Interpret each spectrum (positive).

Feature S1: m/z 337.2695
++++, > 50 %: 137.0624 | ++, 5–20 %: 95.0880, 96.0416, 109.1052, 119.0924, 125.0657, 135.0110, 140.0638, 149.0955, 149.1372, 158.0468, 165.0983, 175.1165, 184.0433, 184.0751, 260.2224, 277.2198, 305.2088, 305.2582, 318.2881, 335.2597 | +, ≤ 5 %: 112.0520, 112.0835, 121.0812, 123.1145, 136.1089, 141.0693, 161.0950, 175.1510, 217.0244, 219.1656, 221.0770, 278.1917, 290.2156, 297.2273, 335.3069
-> Tentative composition C21H37O3+. This scan alone may not settle the call. Some main peaks are unassigned, so the spectrum may be mixed. Retention 419 s.

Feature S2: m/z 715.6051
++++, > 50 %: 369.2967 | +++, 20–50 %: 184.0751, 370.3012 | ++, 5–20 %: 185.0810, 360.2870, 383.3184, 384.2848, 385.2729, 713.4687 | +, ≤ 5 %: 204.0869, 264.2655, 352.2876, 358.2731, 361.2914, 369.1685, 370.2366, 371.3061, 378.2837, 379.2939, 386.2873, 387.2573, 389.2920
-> Formula candidates: C41H84N2O5P+ (score 0.08, explains 93%). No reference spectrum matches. Retention 440 s.

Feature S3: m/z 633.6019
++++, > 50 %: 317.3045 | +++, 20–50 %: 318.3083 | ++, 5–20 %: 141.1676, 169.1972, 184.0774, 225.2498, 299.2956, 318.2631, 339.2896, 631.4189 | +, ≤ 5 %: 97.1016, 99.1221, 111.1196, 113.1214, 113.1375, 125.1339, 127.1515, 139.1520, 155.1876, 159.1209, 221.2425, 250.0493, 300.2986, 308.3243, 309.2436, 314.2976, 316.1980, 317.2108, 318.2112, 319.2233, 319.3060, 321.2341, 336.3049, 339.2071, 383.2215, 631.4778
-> Tentative composition C38H81O6+. Another ion of the same compound would help confirm this. Retention 445 s.
Peaks: 339.2896 C21H39O3+; 317.3045 C19H41O3+; 299.2956 C19H39O2+

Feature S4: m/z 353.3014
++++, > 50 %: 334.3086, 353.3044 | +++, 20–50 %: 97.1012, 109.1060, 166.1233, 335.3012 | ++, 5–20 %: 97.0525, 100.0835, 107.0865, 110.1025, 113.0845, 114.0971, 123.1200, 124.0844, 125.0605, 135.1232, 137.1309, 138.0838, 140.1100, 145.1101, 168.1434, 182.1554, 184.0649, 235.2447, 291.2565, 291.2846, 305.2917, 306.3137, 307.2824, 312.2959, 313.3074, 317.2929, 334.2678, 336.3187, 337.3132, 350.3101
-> Low-mass fragments fit 107.0865 C8H11+, 97.1012 C7H13+. No formula scored well. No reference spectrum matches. Retention 457 s.

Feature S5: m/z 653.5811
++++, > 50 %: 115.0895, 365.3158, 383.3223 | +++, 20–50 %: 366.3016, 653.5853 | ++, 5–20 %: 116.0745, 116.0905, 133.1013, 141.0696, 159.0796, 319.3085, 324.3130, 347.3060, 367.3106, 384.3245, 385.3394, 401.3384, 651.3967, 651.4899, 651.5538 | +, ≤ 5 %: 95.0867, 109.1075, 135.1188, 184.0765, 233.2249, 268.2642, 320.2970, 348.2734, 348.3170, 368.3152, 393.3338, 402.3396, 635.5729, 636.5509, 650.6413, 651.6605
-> Ion formula C39H77N2O5+; adduct and structure open. Retention 486 s.

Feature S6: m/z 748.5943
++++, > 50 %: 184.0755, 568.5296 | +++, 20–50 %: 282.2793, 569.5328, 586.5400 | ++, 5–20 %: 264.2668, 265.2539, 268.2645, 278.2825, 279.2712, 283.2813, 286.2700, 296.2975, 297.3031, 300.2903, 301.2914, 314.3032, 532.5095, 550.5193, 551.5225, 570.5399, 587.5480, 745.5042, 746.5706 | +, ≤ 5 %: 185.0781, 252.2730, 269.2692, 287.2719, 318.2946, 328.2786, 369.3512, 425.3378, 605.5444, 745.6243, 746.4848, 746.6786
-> Precursor loses C6H10O5 to 586.5400, C6H12O6 to 568.5296. Formula candidates: C41H82NO10+ (score 0.39, explains 92%). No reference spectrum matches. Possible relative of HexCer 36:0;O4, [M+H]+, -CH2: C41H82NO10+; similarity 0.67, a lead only. Retention 505 s.

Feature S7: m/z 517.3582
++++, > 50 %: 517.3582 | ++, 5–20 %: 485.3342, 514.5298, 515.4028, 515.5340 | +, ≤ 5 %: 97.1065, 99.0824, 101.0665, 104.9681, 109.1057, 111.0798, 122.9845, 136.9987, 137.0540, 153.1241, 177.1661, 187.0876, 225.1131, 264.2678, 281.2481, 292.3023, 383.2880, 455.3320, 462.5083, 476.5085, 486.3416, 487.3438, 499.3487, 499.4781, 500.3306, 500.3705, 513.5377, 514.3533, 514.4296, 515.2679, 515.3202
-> Precursor loses H2O to 499.3487, CH4O to 485.3342. No formula scored well. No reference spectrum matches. Retention 512 s.

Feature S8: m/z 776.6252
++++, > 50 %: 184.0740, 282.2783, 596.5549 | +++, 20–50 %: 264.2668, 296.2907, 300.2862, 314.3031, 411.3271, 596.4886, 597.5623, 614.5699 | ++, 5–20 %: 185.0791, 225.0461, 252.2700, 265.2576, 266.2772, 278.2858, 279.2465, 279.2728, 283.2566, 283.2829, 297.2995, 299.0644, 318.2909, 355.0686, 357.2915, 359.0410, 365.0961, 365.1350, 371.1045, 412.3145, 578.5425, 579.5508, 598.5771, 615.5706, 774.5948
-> Precursor loses C6H10O5 to 614.5699. No formula scored well. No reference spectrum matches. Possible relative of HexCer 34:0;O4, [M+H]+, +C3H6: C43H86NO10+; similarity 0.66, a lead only. Retention 533 s.

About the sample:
Source given for the study: animalia
Instrument: maXis
Preparation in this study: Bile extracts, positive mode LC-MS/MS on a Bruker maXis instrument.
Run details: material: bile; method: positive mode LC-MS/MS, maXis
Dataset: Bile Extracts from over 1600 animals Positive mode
